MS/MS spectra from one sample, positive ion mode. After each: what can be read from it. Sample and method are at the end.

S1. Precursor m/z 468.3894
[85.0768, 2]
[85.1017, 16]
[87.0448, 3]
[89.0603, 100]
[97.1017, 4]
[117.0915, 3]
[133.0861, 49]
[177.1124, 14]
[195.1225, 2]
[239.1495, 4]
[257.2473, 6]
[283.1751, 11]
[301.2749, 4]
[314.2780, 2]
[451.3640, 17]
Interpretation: C24H54NO7+; most likely C24H50O7 as [M+NH4]+. No structure assigned. Likely class: Organooxygen compounds. It comes off at 11.5 min.
Peak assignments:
- 451.3640: C24H51O7+ (loss of NH3)
- 283.1751: C12H27O7+ (loss of C12H27N)
- 97.1017: C7H13+
- 85.1017: C6H13+
Ranked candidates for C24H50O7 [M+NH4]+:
- Hexaethylene glycol monododecyl ether, CCCCCCCCCCCCOCCOCCOCCOCCOCCOCCO 38%
- CCCCCCCCCCC(C)OCCOCCOCCOCCOCCOCCO (in silico) 5%
- not listed 57%

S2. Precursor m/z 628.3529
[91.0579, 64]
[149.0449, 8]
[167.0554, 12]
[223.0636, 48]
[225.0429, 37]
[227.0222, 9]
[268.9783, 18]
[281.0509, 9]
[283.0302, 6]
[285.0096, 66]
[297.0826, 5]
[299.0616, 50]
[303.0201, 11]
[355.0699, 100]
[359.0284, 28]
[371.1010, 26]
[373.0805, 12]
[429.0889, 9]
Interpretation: Likely siloxane background ion. It comes off at 11.4 min.

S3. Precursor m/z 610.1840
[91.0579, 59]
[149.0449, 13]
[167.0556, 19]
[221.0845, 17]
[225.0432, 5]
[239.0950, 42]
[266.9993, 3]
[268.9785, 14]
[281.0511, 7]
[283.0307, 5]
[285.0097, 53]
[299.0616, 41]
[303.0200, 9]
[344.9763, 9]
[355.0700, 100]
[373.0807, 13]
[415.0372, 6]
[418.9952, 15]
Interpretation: Likely siloxane background ion. It comes off at 11.4 min.

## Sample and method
Source given for the study: environmental samples
MS platform: Q Exactive
Preparation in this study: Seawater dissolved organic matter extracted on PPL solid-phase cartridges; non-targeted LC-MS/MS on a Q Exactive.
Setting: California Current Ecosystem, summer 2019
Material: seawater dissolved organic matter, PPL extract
Extract: PPL solid-phase extraction
Title: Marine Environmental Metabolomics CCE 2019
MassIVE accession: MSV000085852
